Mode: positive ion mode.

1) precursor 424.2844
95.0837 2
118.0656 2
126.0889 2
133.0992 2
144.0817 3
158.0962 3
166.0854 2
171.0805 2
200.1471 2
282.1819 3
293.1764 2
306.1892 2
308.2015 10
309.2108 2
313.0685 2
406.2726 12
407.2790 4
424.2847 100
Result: Losses from the precursor: H2O to 406.2726. Fragments with one fitting formula: 158.0962 C11H12N+. RT 2.9 min.

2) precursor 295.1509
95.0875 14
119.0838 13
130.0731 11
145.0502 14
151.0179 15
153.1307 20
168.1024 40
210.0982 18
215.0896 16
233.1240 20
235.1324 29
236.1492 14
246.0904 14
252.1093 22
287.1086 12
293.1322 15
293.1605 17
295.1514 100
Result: Ion formula probably C14H24NaO5+. This scan alone may not settle the call. Much of the strong signal is not assigned to this ion. RT 2.9 min.

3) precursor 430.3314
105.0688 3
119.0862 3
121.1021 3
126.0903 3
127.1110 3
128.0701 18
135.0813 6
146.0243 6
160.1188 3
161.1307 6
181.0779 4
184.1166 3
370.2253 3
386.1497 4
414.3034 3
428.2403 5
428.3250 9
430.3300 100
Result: The ion is C27H44NO3+. RT 2.9 min.

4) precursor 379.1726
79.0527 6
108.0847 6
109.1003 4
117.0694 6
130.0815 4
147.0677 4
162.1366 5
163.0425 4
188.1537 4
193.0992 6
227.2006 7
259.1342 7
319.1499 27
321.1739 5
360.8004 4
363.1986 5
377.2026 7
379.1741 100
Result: Losses from the precursor: C2H4O2 to 319.1499. Fragments with one fitting formula: 117.0694 C9H9+, 109.1003 C8H13+. RT 3.0 min.

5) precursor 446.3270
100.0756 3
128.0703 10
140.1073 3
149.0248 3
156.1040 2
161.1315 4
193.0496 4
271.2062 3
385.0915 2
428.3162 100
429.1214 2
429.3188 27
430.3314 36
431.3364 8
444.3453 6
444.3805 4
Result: The ion is C27H44NO4+. RT 3.0 min.

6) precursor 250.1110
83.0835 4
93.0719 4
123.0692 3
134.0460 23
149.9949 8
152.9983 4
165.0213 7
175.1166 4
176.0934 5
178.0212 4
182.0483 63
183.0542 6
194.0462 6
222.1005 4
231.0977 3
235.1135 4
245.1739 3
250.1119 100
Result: Losses from the precursor: C5H8 to 182.0483. Fragments with one fitting formula: 134.0460 C5H4N5+. RT 3.0 min.

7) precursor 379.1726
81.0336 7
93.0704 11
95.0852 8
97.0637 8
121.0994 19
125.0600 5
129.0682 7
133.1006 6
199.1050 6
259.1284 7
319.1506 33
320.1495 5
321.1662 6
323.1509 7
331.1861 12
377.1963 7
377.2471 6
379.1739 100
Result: Losses from the precursor: C2H4O2 to 319.1506. Fragments with one fitting formula: 133.1006 C10H13+, 95.0852 C7H11+, 81.0336 C5H5O+. RT 3.0 min.

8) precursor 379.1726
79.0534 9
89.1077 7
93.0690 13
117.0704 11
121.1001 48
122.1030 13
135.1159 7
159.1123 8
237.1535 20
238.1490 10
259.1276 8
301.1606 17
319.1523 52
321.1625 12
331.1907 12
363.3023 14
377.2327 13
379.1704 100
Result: Ion formula probably C18H28NaO7+. RT 3.0 min.

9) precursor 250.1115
97.9930 7
109.0620 9
115.0513 10
123.9773 9
131.0864 7
134.0460 16 C5H4N5+
163.1495 15
165.0219 9 C6H5N4S+
179.1067 5
182.0490 100 C6H8N5S+
195.0514 18
235.1173 10
237.1469 6
239.0943 7
250.1126 95 C11H16N5S+ precursor
Result: C11H16N5S+; most likely C11H15N5S as [M+H]+. No structure assigned. Likely class: Imidazopyrimidines. This scan alone may not settle the call. Estimated probability 0.91. RT 3.0 min.
Ranked candidates for C11H15N5S [M+H]+: 0.31 N-(3-methylbut-2-enyl)-2-methylsulfanyl-7H-purin-6-amine, CSc1nc(NCC=C(C)C)c2[nH]cnc2n1 | 0.69 none of these

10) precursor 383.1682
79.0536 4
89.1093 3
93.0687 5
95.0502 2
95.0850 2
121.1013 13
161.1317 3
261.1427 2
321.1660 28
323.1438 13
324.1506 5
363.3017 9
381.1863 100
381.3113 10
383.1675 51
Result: C17H28NaO8+; most likely C17H28O8 as [M+Na]+. No structure assigned. RT 3.0 min.

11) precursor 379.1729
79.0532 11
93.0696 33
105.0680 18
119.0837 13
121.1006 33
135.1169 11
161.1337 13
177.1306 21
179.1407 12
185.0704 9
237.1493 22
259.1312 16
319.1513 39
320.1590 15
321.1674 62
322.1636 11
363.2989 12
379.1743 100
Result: Losses from the precursor: C2H4O2 to 319.1513. Fragments with one fitting formula: 135.1169 C10H15+, 121.1006 C9H13+, 93.0696 C7H9+. RT 3.0 min.

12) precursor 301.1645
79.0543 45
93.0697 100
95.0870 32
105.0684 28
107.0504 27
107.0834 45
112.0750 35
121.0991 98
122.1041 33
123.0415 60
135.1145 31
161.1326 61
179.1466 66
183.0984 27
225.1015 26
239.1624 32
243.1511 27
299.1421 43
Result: Ion formula probably C15H25O6+. Much of the strong signal is not assigned to this ion. RT 3.0 min.

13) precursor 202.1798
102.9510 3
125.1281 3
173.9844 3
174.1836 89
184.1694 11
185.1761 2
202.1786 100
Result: The ion is C11H24NO2+. This scan alone may not settle the call. RT 3.0 min.

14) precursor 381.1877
79.0531 3 C6H7+
81.0696 3 C6H9+
93.0695 4 C7H9+
121.0646 3 C8H9O+
121.1004 11 C9H13+
161.1351 2
177.1230 4
206.0813 2
237.1483 9 C14H21O3+
239.1589 4
261.1453 4 C14H22NaO3+
263.0814 3
319.1488 13
320.1532 2
321.1664 27 C16H26NaO5+
323.1389 6
379.1754 13
381.1884 100 C18H30NaO7+ precursor
Result: Ion formula probably C18H30NaO7+. This scan alone may not settle the call. Estimated probability 0.75. RT 3.1 min.

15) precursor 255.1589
87.0395 7
109.1033 8
127.0730 10
129.1071 8
134.9963 13
135.1077 7
137.0957 11 C9H13O+
139.0716 7
147.1159 15 C11H15+
151.1461 11
167.1409 12
175.1382 14
195.1365 100 C12H19O2+
196.1402 16
199.0970 8
211.9920 12
239.1572 9
255.1575 54 C14H23O4+ precursor
Result: Ion formula probably C14H23O4+. Estimated probability 0.83. RT 3.1 min.

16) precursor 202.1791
156.1715 12
160.9566 4
173.7948 4
174.1842 93 C10H24NO+
184.1703 19
202.1789 100 C11H24NO2+ precursor
Result: C11H24NO2+; most likely C11H23NO2 as [M+H]+. No structure assigned. This scan alone may not settle the call. Estimated probability 0.74. RT 3.1 min.

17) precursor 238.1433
87.0440 4 C4H7O2+
97.1022 4
107.0729 3
119.0841 6
131.0707 4 C6H11O3+
136.1092 8
148.0796 11
150.1261 4
155.1084 5
162.0846 4
169.8804 5
177.0541 3
178.1220 64 C11H16NO+
179.1246 7
203.9372 4
216.1045 4
221.0952 3
238.1431 100 C13H20NO3+ precursor
Result: C13H20NO3+; most likely C13H19NO3 as [M+H]+. No structure assigned. This scan alone may not settle the call. Estimated probability 0.82. RT 3.1 min.

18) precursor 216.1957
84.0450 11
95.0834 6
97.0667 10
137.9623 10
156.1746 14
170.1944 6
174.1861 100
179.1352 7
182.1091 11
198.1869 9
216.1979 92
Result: Losses from the precursor: C2H4O2 to 156.1746. Fragments with one fitting formula: 156.1746 C10H22N+. RT 3.1 min.

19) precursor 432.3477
109.1010 3
112.0757 18 C6H10NO+
124.1126 3
131.0861 2
133.1035 3
145.1007 3
147.0433 2
147.1152 3
159.1172 7 C12H15+
241.1809 2
255.2093 5 C19H27+
285.1266 4
414.3363 100 C27H44NO2+
415.3395 24
416.3472 3
430.2586 3
430.3338 3
432.3448 6 C27H46NO3+ precursor
Result: Ion formula probably C27H46NO3+. This scan alone may not settle the call. Estimated probability 0.76. RT 3.1 min.

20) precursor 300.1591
81.0684 9
86.0968 12 C5H12N+
112.0743 55 C6H10NO+
113.0776 9
115.0548 25 C9H7+
131.0447 9
138.0876 9
141.0694 81 C11H9+
142.0729 13
149.0585 7 C9H9O2+
164.1089 8
169.0637 90 C12H9O+
173.0592 8 C11H9O2+
187.0747 20 C12H11O2+
197.0574 16
215.0688 83 C13H11O3+
216.0757 11
300.1576 100 C18H22NO3+ precursor
Result: Tentatively O=C(C=CC=CC=Cc1ccc(O)c(O)c1)N1CCCCC1 (C18H21NO3, [M+H]+). Estimated probability 0.65. RT 3.1 min.
Ranked candidates for C18H21NO3 [M+H]+: 0.65 O=C(C=CC=CC=Cc1ccc(O)c(O)c1)N1CCCCC1 | 0.35 none of these

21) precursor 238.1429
93.0686 4 C7H9+
96.0528 4
108.0798 5 C7H10N+
119.0870 3
135.1049 5
136.1129 8
137.0926 6
147.0631 6
148.0744 19 C9H10NO+
162.0907 5 C10H12NO+
178.1213 93 C11H16NO+
179.1276 8
179.1516 2
187.0445 6
199.0602 4
208.9810 5
220.1657 5
238.1424 100 C13H20NO3+ precursor
Result: C13H20NO3+; most likely C13H19NO3 as [M+H]+. No structure assigned. This scan alone may not settle the call. Estimated probability 0.83. RT 3.1 min.

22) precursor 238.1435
84.0797 3 C5H10N+
95.0783 3
109.0640 3
110.0688 3
112.0787 3
119.0490 3
123.1169 4 C9H15+
136.1108 20 C9H14N+
137.0961 9 C9H13O+
147.0813 4
148.0759 14 C9H10NO+
152.1028 2
178.1228 83 C11H16NO+
179.1257 12
193.1570 2
213.9244 3
228.0801 3
238.1442 100 C13H20NO3+ precursor
Result: C13H20NO3+; most likely C13H19NO3 as [M+H]+. No structure assigned. Estimated probability 0.83. RT 3.1 min.

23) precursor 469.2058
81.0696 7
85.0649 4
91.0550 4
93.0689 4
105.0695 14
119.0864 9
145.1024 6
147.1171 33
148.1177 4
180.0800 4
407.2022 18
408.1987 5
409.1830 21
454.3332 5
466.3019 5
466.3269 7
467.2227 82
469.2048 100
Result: Losses from the precursor: C2H4O2 to 409.1830. Fragments with one fitting formula: 105.0695 C8H9+, 81.0696 C6H9+. RT 3.1 min.

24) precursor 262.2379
88.0751 6 C4H10NO+
116.9839 2
118.0908 3
122.0802 3 C4H12NO3+
123.0854 2
127.8833 2
148.1241 2
182.9117 2
185.0292 2
199.1904 2
214.2151 24 C13H28NO+
215.2066 2
227.2219 2
230.1727 2
239.8646 2
243.8755 2
244.2356 2
262.2367 100 C14H32NO3+ precursor
Result: Ion formula probably C14H32NO3+. This scan alone may not settle the call. Estimated probability 0.87. RT 3.2 min.

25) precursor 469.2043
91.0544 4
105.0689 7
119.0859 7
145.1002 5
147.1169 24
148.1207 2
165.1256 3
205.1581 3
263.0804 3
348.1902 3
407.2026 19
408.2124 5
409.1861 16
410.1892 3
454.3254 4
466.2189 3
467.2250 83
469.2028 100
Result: Fragments with one fitting formula: 147.1169 C11H15+, 145.1002 C11H13+, 105.0689 C8H9+. RT 3.2 min.

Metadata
Sample origin: Homo sapiens
Acquired on: maXis
Method: maXis QTOF LC-MS
Study: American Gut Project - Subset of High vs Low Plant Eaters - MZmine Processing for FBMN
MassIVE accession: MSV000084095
